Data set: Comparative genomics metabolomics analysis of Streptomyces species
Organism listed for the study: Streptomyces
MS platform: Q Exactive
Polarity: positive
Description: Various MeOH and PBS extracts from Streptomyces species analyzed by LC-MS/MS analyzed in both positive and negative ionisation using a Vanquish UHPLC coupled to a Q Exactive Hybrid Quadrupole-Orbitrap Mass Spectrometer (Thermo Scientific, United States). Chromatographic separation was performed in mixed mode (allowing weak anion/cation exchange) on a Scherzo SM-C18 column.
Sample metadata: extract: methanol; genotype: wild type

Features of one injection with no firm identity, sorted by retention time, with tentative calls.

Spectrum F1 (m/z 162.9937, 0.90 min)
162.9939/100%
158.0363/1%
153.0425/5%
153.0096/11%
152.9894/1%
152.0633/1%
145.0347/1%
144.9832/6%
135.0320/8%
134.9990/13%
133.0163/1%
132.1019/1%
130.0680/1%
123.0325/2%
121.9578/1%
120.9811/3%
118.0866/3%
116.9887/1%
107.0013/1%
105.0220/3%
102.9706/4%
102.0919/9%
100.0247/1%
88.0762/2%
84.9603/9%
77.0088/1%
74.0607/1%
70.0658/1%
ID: Likely calcium adduct ion: CaC6H5NO2+. Confidence 0.63.

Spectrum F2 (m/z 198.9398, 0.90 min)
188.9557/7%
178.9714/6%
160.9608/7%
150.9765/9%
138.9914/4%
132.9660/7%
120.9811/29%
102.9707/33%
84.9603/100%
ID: Likely inorganic or metal-containing ion. Confidence 0.80.

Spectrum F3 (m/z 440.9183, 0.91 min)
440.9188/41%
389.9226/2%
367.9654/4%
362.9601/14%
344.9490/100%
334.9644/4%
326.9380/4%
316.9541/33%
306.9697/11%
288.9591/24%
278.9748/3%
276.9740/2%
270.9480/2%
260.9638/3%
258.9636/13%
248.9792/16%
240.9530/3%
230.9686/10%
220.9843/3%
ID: Likely inorganic or metal-containing ion. Confidence 0.80.
